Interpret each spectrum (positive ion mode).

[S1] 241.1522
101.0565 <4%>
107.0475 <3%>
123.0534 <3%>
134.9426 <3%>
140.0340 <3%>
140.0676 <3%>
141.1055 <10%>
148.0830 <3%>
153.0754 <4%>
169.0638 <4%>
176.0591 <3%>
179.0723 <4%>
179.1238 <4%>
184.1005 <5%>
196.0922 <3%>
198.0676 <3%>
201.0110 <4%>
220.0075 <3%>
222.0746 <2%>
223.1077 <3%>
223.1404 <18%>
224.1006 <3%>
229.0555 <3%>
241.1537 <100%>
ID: Neutral losses: H2O to 223.1404. tR 35 s.

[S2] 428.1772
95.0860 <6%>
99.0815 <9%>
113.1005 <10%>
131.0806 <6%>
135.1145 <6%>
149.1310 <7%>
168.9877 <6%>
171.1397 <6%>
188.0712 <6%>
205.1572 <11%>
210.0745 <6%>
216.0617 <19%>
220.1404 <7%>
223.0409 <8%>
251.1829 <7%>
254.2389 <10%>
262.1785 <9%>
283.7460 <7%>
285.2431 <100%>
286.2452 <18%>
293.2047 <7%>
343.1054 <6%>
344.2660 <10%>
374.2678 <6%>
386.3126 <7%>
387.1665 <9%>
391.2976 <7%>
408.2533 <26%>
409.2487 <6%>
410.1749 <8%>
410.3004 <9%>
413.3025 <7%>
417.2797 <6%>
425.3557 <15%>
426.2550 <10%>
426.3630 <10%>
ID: By mass alone: 131.0806 C5H11N2O2+, 95.0860 C7H11+. tR 313 s.

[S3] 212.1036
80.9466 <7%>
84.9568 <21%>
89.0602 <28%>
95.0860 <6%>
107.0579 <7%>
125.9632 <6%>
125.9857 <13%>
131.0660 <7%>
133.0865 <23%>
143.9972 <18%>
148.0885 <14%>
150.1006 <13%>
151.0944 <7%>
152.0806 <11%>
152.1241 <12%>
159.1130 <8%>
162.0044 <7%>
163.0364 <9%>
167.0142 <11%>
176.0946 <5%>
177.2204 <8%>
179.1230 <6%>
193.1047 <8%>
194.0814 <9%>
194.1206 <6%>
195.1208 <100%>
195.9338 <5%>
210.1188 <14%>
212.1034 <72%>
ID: By mass alone: 133.0865 C6H13O3+, 95.0860 C7H11+, 89.0602 C4H9O2+. tR 51 s.

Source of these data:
Organism: Homo sapiens
Acquired on: maXis impact HD
Preparation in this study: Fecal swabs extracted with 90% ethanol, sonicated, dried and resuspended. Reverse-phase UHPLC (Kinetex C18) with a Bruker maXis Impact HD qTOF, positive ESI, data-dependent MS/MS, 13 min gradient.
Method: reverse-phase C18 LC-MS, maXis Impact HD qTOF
Material: stool (fecal swab)
Extract: 90% ethanol-water
Data set: American Gut Phase 1 - Metabolomics
Keywords: human, stool, fecal, metabolome
